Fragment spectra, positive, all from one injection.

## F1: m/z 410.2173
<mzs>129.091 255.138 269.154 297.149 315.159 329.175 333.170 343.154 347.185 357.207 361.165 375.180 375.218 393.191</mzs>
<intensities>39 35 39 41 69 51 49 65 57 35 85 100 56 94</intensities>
Ion C21H32NO7+, likely [M+NH4]+ of C21H28O7; structure open. A better scan would help confirm this. Confidence 0.93. Eluted at 500 s.
Peaks:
129.091 = C7H13O2+
269.154 = C18H21O2+
297.149 = C19H21O3+
315.159 = C19H23O4+ (loss of C2H9NO3)
329.175 = C20H25O4+ (loss of CH7NO3)
333.170 = C19H25O5+ (loss of C2H7NO2)
343.154 = C20H23O5+ (loss of CH9NO2)
347.185 = C20H27O5+ (loss of CH5NO2)
361.165 = C20H25O6+ (loss of CH7NO)
375.180 = C21H27O6+ (loss of H2O + NH3)
393.191 = C21H29O7+ (loss of NH3)

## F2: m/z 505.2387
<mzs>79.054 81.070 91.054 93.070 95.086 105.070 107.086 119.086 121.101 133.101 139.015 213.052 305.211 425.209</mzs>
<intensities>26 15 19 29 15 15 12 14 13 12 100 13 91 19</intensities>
Small ions: 133.101 C10H13+, 121.101 C9H13+, 119.086 C9H11+, 107.086 C8H11+, 105.070 C8H9+, 95.086 C7H11+, 93.070 C7H9+, 91.054 C7H7+, 81.070 C6H9+, 79.054 C6H7+. Possible markers: 91.054 (benzyl or tropylium). Eluted at 514 s.

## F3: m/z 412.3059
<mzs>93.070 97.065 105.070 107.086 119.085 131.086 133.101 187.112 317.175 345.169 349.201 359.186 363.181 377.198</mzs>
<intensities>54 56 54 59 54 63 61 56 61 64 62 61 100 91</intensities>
Ion C23H42NO5+, likely [M+NH4]+ of C23H38O5; structure open. Confidence 0.77. Eluted at 519 s.
Peaks:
93.070 = C7H9+
97.065 = C6H9O+
105.070 = C8H9+
107.086 = C8H11+
119.085 = C9H11+
131.086 = C10H11+
133.101 = C10H13+
187.112 = C13H15O+

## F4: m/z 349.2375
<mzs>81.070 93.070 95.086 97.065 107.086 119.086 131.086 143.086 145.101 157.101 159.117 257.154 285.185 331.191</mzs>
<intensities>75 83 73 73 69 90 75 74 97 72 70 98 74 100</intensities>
Composition C21H33O4+; not identified further. Confidence 1.00. Eluted at 523 s.
Peaks:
81.070 = C6H9+
93.070 = C7H9+
95.086 = C7H11+
97.065 = C6H9O+
107.086 = C8H11+
119.086 = C9H11+
131.086 = C10H11+
143.086 = C11H11+
145.101 = C11H13+
157.101 = C12H13+
159.117 = C12H15+
285.185 = C19H25O2+ (loss of C2H8O2)

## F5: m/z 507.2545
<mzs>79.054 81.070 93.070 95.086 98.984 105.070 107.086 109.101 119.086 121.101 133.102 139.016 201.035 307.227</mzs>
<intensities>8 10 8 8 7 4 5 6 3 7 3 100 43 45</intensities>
Small ions: 121.101 C9H13+, 109.101 C8H13+, 107.086 C8H11+, 95.086 C7H11+, 93.070 C7H9+, 81.070 C6H9+, 79.054 C6H7+. Eluted at 524 s.

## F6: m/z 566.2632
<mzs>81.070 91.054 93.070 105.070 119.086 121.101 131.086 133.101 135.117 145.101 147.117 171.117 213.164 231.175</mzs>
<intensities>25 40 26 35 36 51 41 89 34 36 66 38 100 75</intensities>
A weak lead: SQMG 16:4, C25H40O11S, [M+NH4]+. Confidence 0.56. Eluted at 525 s.
Peaks:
81.070 = C6H9+
91.054 = C7H7+
93.070 = C7H9+
105.070 = C8H9+
119.086 = C9H11+
121.101 = C9H13+
131.086 = C10H11+
133.101 = C10H13+
135.117 = C10H15+
145.101 = C11H13+
147.117 = C11H15+
171.117 = C13H15+
213.164 = C16H21+
231.175 = C16H23O+

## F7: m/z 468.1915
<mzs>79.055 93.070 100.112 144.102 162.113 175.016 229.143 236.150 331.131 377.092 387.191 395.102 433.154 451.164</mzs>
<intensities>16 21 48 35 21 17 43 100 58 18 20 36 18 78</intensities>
Mass differences fit NH3 to 451.164, H2O + NH3 to 433.154. Small ions: 162.113 C7H16NO3+, 144.102 C7H14NO2+, 100.112 C6H14N+, 93.070 C7H9+, 79.055 C6H7+. Eluted at 533 s.

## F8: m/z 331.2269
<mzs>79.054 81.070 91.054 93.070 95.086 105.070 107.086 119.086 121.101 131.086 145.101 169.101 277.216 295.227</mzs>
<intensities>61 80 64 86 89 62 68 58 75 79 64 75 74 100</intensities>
Composition C21H31O3+; not identified further. Confidence 1.00. Eluted at 534 s.
Peaks:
79.054 = C6H7+
81.070 = C6H9+
91.054 = C7H7+
93.070 = C7H9+
95.086 = C7H11+
105.070 = C8H9+
107.086 = C8H11+
119.086 = C9H11+
121.101 = C9H13+
131.086 = C10H11+
145.101 = C11H13+
169.101 = C13H13+
277.216 = C18H29O2+ (loss of C3H2O)

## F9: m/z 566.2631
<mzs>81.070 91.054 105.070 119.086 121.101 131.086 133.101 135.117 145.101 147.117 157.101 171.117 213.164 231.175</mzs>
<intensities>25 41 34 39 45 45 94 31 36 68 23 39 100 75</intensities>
A weak lead: SQMG 16:4, C25H40O11S, [M+NH4]+. Confidence 0.56. Eluted at 535 s.
Peaks:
81.070 = C6H9+
91.054 = C7H7+
105.070 = C8H9+
119.086 = C9H11+
121.101 = C9H13+
131.086 = C10H11+
133.101 = C10H13+
135.117 = C10H15+
145.101 = C11H13+
147.117 = C11H15+
157.101 = C12H13+
171.117 = C13H15+
213.164 = C16H21+
231.175 = C16H23O+

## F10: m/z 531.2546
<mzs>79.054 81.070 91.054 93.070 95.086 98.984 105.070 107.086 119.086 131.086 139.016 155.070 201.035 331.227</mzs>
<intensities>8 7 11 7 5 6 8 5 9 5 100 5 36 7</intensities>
Small ions: 155.070 C8H11O3+, 131.086 C10H11+, 119.086 C9H11+, 105.070 C8H9+, 95.086 C7H11+, 93.070 C7H9+, 91.054 C7H7+, 81.070 C6H9+, 79.054 C6H7+. Candidate ion formulas, none certain: C26H44O7PS+ 0.11. Eluted at 542 s.

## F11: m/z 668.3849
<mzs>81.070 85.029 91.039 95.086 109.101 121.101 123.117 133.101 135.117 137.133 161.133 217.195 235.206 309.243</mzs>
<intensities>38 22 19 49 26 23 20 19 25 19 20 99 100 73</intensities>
Best ion formula, uncertain: C31H58NO14+. Eluted at 545 s.
Peaks:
81.070 = C6H9+
85.029 = C4H5O2+
91.039 = C3H7O3+
95.086 = C7H11+
109.101 = C8H13+
121.101 = C9H13+
123.117 = C9H15+
133.101 = C10H13+
135.117 = C10H15+
137.133 = C10H17+
161.133 = C12H17+
217.195 = C16H25+
235.206 = C16H27O+
309.243 = C19H33O3+

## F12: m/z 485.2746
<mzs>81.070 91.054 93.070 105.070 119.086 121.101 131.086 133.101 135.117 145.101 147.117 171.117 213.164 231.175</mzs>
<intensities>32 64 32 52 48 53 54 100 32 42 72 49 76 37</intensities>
A weak lead: MGMG 16:4, C25H40O9, [M+H]+. Confidence 0.60. Eluted at 546 s.
Peaks:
81.070 = C6H9+
91.054 = C7H7+
93.070 = C7H9+
105.070 = C8H9+
119.086 = C9H11+
121.101 = C9H13+
131.086 = C10H11+
133.101 = C10H13+
135.117 = C10H15+
145.101 = C11H13+
147.117 = C11H15+
171.117 = C13H15+
213.164 = C16H21+
231.175 = C16H23O+

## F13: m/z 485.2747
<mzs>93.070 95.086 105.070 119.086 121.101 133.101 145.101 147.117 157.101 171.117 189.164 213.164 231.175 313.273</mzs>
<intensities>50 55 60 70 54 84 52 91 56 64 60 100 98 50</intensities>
A weak lead: MGMG 16:4, C25H40O9, [M+H]+. Confidence 0.59. Eluted at 553 s.
Peaks:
93.070 = C7H9+
95.086 = C7H11+
105.070 = C8H9+
119.086 = C9H11+
121.101 = C9H13+
133.101 = C10H13+
145.101 = C11H13+
147.117 = C11H15+
157.101 = C12H13+
171.117 = C13H15+
189.164 = C14H21+
213.164 = C16H21+
231.175 = C16H23O+
313.273 = C19H37O3+

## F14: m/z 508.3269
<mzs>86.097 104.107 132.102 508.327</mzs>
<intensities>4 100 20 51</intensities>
Likely CCC=CCC=CCC=CCC=CCC=CCC(=O)OCC(O)COC(OCC[N+](C)(C)C)C(=O)[O-] or a close isomer (C28H45NO7, [M+H]+). Confidence 0.71. Eluted at 553 s.
Peaks:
104.107 = C5H14NO+
132.102 = C6H14NO2+
508.327 = C28H46NO7+ (precursor)
Possible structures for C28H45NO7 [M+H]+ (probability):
CCC=CCC=CCC=CCC=CCC=CCC(=O)OCC(O)COC(OCC[N+](C)(C)C)C(=O)[O-], p=71%
something else, p=29%

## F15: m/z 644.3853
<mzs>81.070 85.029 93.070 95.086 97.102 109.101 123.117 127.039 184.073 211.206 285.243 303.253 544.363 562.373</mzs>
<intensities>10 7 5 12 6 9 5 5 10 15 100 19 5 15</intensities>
Best ion formula, uncertain: C29H58NO14+. Eluted at 558 s.
Peaks:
81.070 = C6H9+
85.029 = C4H5O2+
93.070 = C7H9+
95.086 = C7H11+
97.102 = C7H13+
109.101 = C8H13+
123.117 = C9H15+
127.039 = C6H7O3+
184.073 = C9H12O4+•
211.206 = C14H27O+
285.243 = C17H33O3+
303.253 = C17H35O4+

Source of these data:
Source given for the study: Ocean Environmental Samples
Mass spectrometer: Q Exactive
Method: Q Exactive
Dataset: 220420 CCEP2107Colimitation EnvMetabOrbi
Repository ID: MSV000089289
